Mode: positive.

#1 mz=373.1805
83.0851,0.016 [C6H11+] 85.0643,0.012 [C5H9O+] 89.0591,0.020 [C4H9O2+]
90.9762,0.041 123.1161,0.012 [C9H15+] 129.9866,0.019
141.1260,0.012 [C9H17O+] 155.1425,0.012 [C10H19O+] 171.1367,0.032 [C10H19O2+]
253.1391,0.042 [C12H22NaO4+] 283.1501,0.145 [C13H24NaO5+] 284.2640,0.019
305.0827,0.023 313.0866,0.017 313.1606,0.112 [C14H26NaO6+]
343.1703,0.156 [C15H28NaO7+] 361.0367,0.010 373.1809,1.000 [C16H30NaO8+ precursor]
-> Likely formula C16H30O8 ([M+Na]+, ion C16H30NaO8+). Estimated probability 0.80. Retention time: 6.6 min.

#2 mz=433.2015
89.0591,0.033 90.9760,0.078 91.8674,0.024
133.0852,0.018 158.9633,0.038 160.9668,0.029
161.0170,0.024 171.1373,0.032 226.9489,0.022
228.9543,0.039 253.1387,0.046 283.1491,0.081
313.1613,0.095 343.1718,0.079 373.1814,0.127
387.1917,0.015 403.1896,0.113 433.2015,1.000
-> Neutral losses: C2H4O2 to 373.1814, C6H12O6 to 253.1387. No formula scored well. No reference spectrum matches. Retention time: 6.7 min.

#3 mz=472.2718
81.0694,0.050 [C6H9+] 83.0851,0.089 [C6H11+] 85.0644,0.025
89.0593,0.028 90.9761,0.028 99.0796,0.074 [C6H11O+]
103.0383,1.000 [C4H7O3+] 123.1160,0.216 [C9H15+] 125.1319,0.042 [C9H17+]
153.1262,0.045 [C10H17O+] 155.1420,0.762 [C10H19O+] 173.1525,0.187 [C10H21O2+]
183.1369,0.044 [C11H19O2+] 185.1523,0.919 [C11H21O2+] 203.1626,0.216 [C11H23O3+]
215.1629,0.213 [C12H23O3+] 226.9502,0.035 233.1736,0.038
-> Likely formula C20H38O11 ([M+NH4]+, ion C20H42NO11+). Estimated probability 0.86. Retention time: 6.8 min.

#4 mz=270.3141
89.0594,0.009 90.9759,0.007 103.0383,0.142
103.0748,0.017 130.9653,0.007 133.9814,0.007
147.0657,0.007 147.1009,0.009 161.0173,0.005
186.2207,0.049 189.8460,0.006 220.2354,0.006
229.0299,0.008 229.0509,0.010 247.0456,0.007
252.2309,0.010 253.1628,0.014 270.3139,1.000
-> No formula scored well. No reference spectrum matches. Retention time: 6.8 min.

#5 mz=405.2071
83.9566,0.014 90.9764,0.039 111.1164,0.049 [C8H15+]
132.9865,0.085 158.9636,0.038 203.0521,0.020 [C6H12NaO6+]
225.1456,0.046 [C11H22NaO3+] 255.1560,0.015 [C12H24NaO4+] 265.9274,0.020
267.0365,0.014 315.1768,0.065 [C14H28NaO6+] 330.3509,0.016
345.1867,0.143 [C15H30NaO7+] 375.1961,0.170 [C16H32NaO8+] 405.2077,1.000 [C17H34NaO9+ precursor]
-> Ion formula probably C17H34NaO9+. Estimated probability 0.50. Retention time: 6.8 min.

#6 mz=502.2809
81.0696,0.052 [C6H9+] 83.0851,0.066 [C6H11+] 87.0437,0.021
90.9761,0.032 99.0798,0.039 103.0383,1.000 [C4H7O3+]
113.0955,0.024 123.1162,0.129 [C9H15+] 125.1313,0.023
133.0855,0.038 153.1266,0.026 155.1419,0.633 [C10H19O+]
158.9628,0.023 173.1527,0.144 [C10H21O2+] 185.1523,0.699 [C11H21O2+]
203.1629,0.125 [C11H23O3+] 215.1631,0.145 [C12H23O3+] 233.1733,0.034
-> Likely formula C21H40O12 ([M+NH4]+, ion C21H44NO12+). Estimated probability 0.89. Retention time: 6.9 min.

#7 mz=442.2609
81.0695,0.075 [C6H9+] 83.0851,0.111 [C6H11+] 99.0796,0.068 [C6H11O+]
103.0383,0.823 [C4H7O3+] 111.1161,0.019 113.0953,0.028
123.1160,0.242 [C9H15+] 125.1317,0.046 [C9H17+] 143.1419,0.024
153.1261,0.034 155.1420,0.847 [C10H19O+] 173.1526,0.185 [C10H21O2+]
183.1372,0.042 [C11H19O2+] 185.1523,1.000 [C11H21O2+] 203.1628,0.198 [C11H23O3+]
215.1628,0.211 [C12H23O3+] 233.1734,0.045 [C12H25O4+] 245.1734,0.023
-> Likely formula C19H36O10 ([M+NH4]+, ion C19H40NO10+). Estimated probability 0.86. Retention time: 6.9 min.

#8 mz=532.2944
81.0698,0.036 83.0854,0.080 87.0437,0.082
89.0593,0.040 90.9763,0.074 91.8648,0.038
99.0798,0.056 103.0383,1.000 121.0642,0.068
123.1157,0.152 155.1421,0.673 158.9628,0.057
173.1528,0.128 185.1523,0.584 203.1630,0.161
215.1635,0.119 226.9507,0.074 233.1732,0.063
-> No formula scored well. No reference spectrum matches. Retention time: 6.9 min.

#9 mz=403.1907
86.9194,0.014 86.9940,0.013 89.0590,0.024 [C4H9O2+]
90.9762,0.034 114.9528,0.017 123.0412,0.022 [C5H8NaO2+]
129.9865,0.029 130.9903,0.026 171.1373,0.032 [C10H19O2+]
226.2754,0.015 253.1402,0.029 [C12H22NaO4+] 283.1494,0.100 [C13H24NaO5+]
313.1612,0.087 [C14H26NaO6+] 343.1699,0.115 [C15H28NaO7+] 353.0739,0.018
373.1814,0.135 [C16H30NaO8+] 403.1917,1.000 [C17H32NaO9+ precursor]
-> Ion formula probably C17H32NaO9+. Estimated probability 0.70. Retention time: 7.0 min.

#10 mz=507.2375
83.0848,0.022 [C6H11+] 103.0380,0.060 [C4H7O3+] 155.1412,0.014 [C10H19O+]
185.0410,0.013 [C6H10NaO5+] 185.1523,0.057 [C11H21O2+] 215.0513,0.049 [C7H12NaO6+]
245.0619,0.069 [C8H14NaO7+] 275.0714,0.064 [C9H16NaO8+] 297.1649,0.013 [C14H26NaO5+]
305.0826,0.041 [C10H18NaO9+] 327.1760,0.204 [C15H28NaO6+] 335.0916,0.017 [C11H20NaO10+]
357.1874,0.049 387.1951,0.090 [C17H32NaO8+] 417.2064,0.125 [C18H34NaO9+]
447.2168,0.187 [C19H36NaO10+] 477.2276,0.222 [C20H38NaO11+] 507.2376,1.000 [C21H40NaO12+ precursor]
-> Likely formula C21H40O12 ([M+Na]+, ion C21H40NaO12+). This ion alone may not settle the call. Estimated probability 0.83. Retention time: 7.1 min.

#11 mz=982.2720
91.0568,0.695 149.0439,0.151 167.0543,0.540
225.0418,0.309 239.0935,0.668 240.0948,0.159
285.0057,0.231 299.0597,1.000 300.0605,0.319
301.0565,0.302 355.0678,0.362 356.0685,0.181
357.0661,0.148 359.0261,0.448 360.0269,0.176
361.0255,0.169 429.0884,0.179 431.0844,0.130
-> Reads as siloxane background ion. Estimated probability 0.95. Retention time: 7.3 min.

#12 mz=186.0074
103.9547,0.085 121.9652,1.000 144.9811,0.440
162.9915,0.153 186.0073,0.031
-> Reads as inorganic or metal-containing ion. Estimated probability 0.80. Retention time: 7.5 min.

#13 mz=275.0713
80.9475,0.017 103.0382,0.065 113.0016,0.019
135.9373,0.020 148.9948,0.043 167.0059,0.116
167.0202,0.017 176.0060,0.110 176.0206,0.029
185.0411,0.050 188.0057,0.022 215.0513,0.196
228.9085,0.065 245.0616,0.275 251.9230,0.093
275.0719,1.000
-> Neutral losses: CH2O to 245.0616, C2H4O2 to 215.0513. No formula scored well. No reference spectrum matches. Retention time: 7.5 min.

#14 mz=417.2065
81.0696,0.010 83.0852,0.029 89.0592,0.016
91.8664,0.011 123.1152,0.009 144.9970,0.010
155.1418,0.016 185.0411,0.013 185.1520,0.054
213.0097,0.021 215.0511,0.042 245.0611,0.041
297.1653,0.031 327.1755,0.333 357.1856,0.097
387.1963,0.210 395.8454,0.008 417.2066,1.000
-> Neutral losses: CH2O to 387.1963, C2H4O2 to 357.1856. Candidate ion formulas, none certain: C24H33O4S+ 0.81. If C24H33O4S+: assigned ions: 387.1963 C23H31O3S+, 357.1856 C22H29O2S+, 327.1755 C21H27OS+, 297.1653 C20H25S+, 245.0611 C14H13O2S+, 215.0511 C13H11OS+, 185.1520 C11H21O2+, 155.1418 C10H19O+, 83.0852 C6H11+. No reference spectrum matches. Retention time: 7.6 min.

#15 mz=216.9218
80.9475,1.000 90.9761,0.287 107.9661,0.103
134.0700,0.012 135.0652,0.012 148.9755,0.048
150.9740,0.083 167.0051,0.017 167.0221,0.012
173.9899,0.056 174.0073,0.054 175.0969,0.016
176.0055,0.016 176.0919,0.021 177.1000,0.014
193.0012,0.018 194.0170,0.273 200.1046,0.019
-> Reads as inorganic or metal-containing ion. Estimated probability 0.80. Retention time: 7.7 min.

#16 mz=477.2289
89.0590,0.025 [C4H9O2+] 103.0383,0.036 [C4H7O3+] 155.1421,0.027 [C10H19O+]
185.1527,0.048 [C11H21O2+] 203.2333,0.022 215.0516,0.051 [C7H12NaO6+]
218.1737,0.020 245.0624,0.075 [C8H14NaO7+] 305.0834,0.027 [C10H18NaO9+]
314.8040,0.023 327.1755,0.241 [C15H28NaO6+] 346.4259,0.024
357.1864,0.043 [C16H30NaO7+] 387.1959,0.121 [C17H32NaO8+] 417.2076,0.133 [C18H34NaO9+]
440.3192,0.028 447.2170,0.191 [C19H36NaO10+] 477.2278,1.000 [C20H38NaO11+ precursor]
-> Ion formula probably C20H38NaO11+. Estimated probability 0.66. Retention time: 7.8 min.

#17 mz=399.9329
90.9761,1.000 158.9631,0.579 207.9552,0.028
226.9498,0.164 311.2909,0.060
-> Reads as inorganic or metal-containing ion. Estimated probability 0.80. Retention time: 8.0 min.

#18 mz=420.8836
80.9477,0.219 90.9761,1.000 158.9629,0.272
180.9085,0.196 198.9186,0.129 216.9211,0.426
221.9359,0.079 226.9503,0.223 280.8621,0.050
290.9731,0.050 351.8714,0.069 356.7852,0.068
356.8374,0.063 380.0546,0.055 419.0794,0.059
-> Reads as inorganic or metal-containing ion. Estimated probability 0.80. Retention time: 8.1 min.

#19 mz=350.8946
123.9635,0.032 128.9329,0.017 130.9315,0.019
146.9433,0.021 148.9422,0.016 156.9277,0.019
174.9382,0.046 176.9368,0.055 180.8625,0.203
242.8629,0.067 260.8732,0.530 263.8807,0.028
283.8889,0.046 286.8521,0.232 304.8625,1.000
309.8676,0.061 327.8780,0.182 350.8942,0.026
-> Reads as inorganic or metal-containing ion. Estimated probability 0.80. Retention time: 8.1 min.

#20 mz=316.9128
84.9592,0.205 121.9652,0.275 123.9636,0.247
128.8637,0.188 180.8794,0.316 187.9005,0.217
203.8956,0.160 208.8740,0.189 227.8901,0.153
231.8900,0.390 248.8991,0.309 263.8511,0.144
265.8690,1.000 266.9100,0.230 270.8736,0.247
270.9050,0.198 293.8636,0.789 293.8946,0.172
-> Reads as inorganic or metal-containing ion. Estimated probability 0.65. Retention time: 8.1 min.

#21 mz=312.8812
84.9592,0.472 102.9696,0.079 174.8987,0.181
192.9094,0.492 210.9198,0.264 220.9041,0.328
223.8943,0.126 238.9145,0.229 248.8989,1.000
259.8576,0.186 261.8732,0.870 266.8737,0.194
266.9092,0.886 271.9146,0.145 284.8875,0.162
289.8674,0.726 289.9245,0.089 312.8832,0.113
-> Reads as inorganic or metal-containing ion. Estimated probability 0.80. Retention time: 8.2 min.

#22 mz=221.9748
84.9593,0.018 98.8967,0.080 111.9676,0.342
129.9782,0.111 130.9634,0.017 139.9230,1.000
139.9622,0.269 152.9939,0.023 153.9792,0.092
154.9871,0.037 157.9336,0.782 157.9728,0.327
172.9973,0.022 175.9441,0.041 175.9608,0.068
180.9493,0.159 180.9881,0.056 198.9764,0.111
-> Reads as inorganic or metal-containing ion. Estimated probability 0.80. Retention time: 8.2 min.

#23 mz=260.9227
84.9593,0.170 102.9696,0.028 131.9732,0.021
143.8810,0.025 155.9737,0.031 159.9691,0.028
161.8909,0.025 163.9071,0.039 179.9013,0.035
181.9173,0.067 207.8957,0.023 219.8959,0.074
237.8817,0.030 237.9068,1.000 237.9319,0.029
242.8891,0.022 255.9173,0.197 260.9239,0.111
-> Reads as inorganic or metal-containing ion. Estimated probability 0.80. Retention time: 8.2 min.

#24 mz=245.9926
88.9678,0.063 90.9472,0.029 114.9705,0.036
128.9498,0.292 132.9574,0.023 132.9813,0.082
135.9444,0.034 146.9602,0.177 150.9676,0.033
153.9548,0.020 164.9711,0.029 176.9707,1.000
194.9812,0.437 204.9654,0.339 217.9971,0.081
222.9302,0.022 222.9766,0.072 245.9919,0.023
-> Reads as inorganic or metal-containing ion. Estimated probability 0.80. Retention time: 8.3 min.

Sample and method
Acquired on: Q Exactive
This injection: run type: blank
Dataset: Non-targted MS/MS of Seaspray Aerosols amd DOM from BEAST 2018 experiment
